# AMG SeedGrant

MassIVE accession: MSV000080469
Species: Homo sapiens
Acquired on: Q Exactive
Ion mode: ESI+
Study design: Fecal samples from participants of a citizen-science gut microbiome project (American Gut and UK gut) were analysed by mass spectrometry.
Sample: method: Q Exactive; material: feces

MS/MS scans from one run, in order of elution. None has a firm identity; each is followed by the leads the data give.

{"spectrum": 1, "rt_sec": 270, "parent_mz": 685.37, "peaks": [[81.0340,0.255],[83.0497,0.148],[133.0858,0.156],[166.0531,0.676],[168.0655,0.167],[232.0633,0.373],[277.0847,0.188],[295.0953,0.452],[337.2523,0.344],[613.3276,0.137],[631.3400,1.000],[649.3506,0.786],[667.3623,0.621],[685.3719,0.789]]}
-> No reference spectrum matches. Formula: undetermined. By mass alone: 168.0655 C8H10NO3+, 133.0858 C6H13O3+, 83.0497 C5H7O+, 81.0340 C5H5O+.

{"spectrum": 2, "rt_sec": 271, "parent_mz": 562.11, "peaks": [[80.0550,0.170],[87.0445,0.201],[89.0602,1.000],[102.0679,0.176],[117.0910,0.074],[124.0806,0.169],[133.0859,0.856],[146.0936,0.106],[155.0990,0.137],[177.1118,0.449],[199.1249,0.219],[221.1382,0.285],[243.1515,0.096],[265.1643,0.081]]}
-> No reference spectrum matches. Formula: undetermined. By mass alone: 133.0859 C6H13O3+, 117.0910 C6H13O2+, 89.0602 C4H9O2+, 87.0445 C4H7O2+.

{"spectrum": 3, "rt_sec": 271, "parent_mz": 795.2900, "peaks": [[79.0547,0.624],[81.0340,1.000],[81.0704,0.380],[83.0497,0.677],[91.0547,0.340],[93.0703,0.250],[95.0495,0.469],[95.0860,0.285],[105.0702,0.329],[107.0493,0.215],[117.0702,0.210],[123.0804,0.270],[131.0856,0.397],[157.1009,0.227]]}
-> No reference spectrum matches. Formula: undetermined. By mass alone: 131.0856 C10H11+, 105.0702 C8H9+, 95.0495 C6H7O+, 91.0547 C7H7+, 83.0497 C5H7O+, 81.0704 C6H9+, 81.0340 C5H5O+, 79.0547 C6H7+.

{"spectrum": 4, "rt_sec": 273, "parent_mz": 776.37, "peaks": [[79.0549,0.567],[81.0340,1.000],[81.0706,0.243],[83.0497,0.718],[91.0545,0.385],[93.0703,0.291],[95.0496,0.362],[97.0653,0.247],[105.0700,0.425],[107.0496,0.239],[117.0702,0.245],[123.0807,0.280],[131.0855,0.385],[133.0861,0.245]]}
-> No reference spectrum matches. Formula: undetermined. By mass alone: 131.0855 C10H11+, 105.0700 C8H9+, 95.0496 C6H7O+, 93.0703 C7H9+, 91.0545 C7H7+, 83.0497 C5H7O+, 81.0340 C5H5O+, 79.0549 C6H7+.

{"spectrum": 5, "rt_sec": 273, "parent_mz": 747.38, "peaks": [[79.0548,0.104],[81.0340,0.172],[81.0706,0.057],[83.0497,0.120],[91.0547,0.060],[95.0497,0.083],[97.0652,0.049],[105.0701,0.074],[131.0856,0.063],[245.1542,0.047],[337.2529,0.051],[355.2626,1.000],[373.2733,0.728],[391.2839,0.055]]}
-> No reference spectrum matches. Formula: undetermined. By mass alone: 131.0856 C10H11+, 105.0701 C8H9+, 95.0497 C6H7O+, 91.0547 C7H7+, 83.0497 C5H7O+, 81.0706 C6H9+, 81.0340 C5H5O+, 79.0548 C6H7+.

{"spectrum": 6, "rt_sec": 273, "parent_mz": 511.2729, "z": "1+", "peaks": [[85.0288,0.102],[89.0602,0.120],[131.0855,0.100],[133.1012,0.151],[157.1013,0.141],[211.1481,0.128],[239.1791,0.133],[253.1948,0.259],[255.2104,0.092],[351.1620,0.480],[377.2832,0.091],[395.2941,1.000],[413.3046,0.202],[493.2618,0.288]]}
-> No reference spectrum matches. Formula: undetermined. By mass alone: 157.1013 C12H13+, 133.1012 C10H13+, 131.0855 C10H11+, 89.0602 C4H9O2+, 85.0288 C4H5O2+.

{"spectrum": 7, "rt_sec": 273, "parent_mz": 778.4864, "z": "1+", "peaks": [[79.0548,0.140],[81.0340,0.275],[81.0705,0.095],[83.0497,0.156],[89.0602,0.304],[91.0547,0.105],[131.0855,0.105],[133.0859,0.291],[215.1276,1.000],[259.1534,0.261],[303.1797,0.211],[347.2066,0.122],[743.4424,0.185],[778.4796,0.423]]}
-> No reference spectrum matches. Formula: undetermined. By mass alone: 133.0859 C6H13O3+, 131.0855 C10H11+, 91.0547 C7H7+, 89.0602 C4H9O2+, 83.0497 C5H7O+, 81.0705 C6H9+, 81.0340 C5H5O+, 79.0548 C6H7+.

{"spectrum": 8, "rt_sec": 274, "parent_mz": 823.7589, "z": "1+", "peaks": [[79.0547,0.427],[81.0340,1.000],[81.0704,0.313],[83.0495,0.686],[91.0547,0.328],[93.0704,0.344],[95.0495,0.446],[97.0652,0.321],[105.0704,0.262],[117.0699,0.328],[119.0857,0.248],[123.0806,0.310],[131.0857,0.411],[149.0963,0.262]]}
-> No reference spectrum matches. Formula: undetermined. By mass alone: 131.0857 C10H11+, 117.0699 C9H9+, 95.0495 C6H7O+, 93.0704 C7H9+, 91.0547 C7H7+, 83.0495 C5H7O+, 81.0340 C5H5O+, 79.0547 C6H7+.

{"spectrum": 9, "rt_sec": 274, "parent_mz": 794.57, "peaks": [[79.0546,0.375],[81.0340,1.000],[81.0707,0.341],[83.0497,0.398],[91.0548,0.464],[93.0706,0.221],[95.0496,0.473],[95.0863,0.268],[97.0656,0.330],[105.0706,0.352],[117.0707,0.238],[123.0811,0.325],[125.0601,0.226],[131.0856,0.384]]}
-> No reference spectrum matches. Formula: undetermined. By mass alone: 131.0856 C10H11+, 105.0706 C8H9+, 97.0656 C6H9O+, 95.0496 C6H7O+, 91.0548 C7H7+, 83.0497 C5H7O+, 81.0340 C5H5O+, 79.0546 C6H7+.

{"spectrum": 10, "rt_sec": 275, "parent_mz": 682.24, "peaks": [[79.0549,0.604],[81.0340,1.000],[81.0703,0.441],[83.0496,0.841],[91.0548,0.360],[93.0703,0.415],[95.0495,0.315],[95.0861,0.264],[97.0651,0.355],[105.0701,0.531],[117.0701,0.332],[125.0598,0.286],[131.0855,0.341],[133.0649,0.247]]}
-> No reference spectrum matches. Formula: undetermined. By mass alone: 105.0701 C8H9+, 97.0651 C6H9O+, 93.0703 C7H9+, 91.0548 C7H7+, 83.0496 C5H7O+, 81.0703 C6H9+, 81.0340 C5H5O+, 79.0549 C6H7+.

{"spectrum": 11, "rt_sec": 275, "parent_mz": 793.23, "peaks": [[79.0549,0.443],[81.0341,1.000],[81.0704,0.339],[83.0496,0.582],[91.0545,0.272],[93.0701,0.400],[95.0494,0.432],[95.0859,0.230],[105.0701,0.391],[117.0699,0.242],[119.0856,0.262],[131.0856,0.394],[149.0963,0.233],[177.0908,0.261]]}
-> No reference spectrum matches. Formula: undetermined. By mass alone: 131.0856 C10H11+, 105.0701 C8H9+, 95.0494 C6H7O+, 93.0701 C7H9+, 83.0496 C5H7O+, 81.0704 C6H9+, 81.0341 C5H5O+, 79.0549 C6H7+.

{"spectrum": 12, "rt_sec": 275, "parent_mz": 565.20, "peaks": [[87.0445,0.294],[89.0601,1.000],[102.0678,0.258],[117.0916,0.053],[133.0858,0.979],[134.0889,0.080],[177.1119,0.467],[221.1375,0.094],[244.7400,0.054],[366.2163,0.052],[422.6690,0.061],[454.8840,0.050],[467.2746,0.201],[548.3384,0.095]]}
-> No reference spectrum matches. Formula: undetermined. By mass alone: 133.0858 C6H13O3+, 117.0916 C6H13O2+, 89.0601 C4H9O2+, 87.0445 C4H7O2+.

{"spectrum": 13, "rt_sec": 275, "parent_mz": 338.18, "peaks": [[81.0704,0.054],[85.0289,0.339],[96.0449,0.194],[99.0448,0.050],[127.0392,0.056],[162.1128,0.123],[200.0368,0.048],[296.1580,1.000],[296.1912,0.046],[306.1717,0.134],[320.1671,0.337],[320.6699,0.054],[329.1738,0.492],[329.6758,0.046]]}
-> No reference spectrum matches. Formula: undetermined. By mass alone: 162.1128 C7H16NO3+, 127.0392 C6H7O3+, 99.0448 C5H7O2+, 96.0449 C5H6NO+, 85.0289 C4H5O2+, 81.0704 C6H9+.

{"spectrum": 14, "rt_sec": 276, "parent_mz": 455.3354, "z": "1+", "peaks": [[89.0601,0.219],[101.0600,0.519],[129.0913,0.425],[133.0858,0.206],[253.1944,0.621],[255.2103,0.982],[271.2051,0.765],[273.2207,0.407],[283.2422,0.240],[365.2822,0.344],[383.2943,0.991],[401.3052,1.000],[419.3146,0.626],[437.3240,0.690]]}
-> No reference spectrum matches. Formula: undetermined. By mass alone: 133.0858 C6H13O3+, 129.0913 C7H13O2+, 101.0600 C5H9O2+, 89.0601 C4H9O2+.

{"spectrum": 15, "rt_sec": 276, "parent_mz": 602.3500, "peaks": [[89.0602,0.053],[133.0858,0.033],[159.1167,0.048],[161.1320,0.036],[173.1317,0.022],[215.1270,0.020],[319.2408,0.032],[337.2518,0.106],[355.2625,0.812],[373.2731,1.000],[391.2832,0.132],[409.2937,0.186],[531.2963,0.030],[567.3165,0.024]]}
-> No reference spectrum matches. Formula: undetermined. By mass alone: 89.0602 C4H9O2+.
